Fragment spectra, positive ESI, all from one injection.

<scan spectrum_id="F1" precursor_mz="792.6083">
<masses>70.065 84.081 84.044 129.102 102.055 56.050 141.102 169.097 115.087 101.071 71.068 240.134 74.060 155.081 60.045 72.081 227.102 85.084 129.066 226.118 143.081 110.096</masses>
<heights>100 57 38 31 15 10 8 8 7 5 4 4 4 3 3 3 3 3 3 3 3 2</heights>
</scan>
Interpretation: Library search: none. No confident formula. Small ions: 169.097 C8H13N2O2+, 141.102 C7H13N2O+, 129.102 C6H13N2O+, 115.087 C5H11N2O+, 102.055 C4H8NO2+, 101.071 C4H9N2O+, 84.081 C5H10N+, 84.044 C4H6NO+, 70.065 C4H8N+, 56.050 C3H6N+. Often a marker: 84.081 (lysine or pipecolate immonium), 84.044 (glutamate or glutamine fragment), 70.065 (proline immonium); isomers are possible. Eluted at 3.8 min.

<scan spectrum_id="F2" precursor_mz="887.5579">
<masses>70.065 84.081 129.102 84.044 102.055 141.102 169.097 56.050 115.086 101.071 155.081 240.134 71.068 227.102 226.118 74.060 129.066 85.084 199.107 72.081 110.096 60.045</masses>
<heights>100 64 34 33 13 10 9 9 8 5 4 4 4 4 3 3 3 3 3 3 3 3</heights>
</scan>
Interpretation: Tentative composition C40H75N10O12+. Another ion of the same compound would help confirm this. Eluted at 3.8 min.
Peak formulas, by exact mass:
- 169.097 C8H13N2O2+
- 155.081 C7H11N2O2+
- 141.102 C7H13N2O+
- 129.102 C6H13N2O+
- 115.086 C5H11N2O+
- 102.055 C4H8NO2+
- 101.071 C4H9N2O+
- 84.081 C5H10N+
- 84.044 C4H6NO+
- 70.065 C4H8N+
- 56.050 C3H6N+

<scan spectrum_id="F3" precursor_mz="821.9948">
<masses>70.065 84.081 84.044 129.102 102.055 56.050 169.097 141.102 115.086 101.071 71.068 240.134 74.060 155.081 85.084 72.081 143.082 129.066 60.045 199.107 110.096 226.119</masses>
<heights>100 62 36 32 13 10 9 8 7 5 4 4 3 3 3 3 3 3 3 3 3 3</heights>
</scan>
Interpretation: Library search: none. No confident formula. Small ions: 169.097 C8H13N2O2+, 141.102 C7H13N2O+, 129.102 C6H13N2O+, 115.086 C5H11N2O+, 102.055 C4H8NO2+, 101.071 C4H9N2O+, 84.081 C5H10N+, 84.044 C4H6NO+, 70.065 C4H8N+, 56.050 C3H6N+. Often a marker: 84.081 (lysine or pipecolate immonium), 84.044 (glutamate or glutamine fragment), 70.065 (proline immonium); isomers are possible. Eluted at 3.8 min.

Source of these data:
Organism: Mus musculus
Instrument: Q Exactive
Material: feces
Extract: 70% methanol
Genotype: Baat knockout
Study: BAAT knockout mouse metabolome
Tags: Mouse, bile acid, BAAT
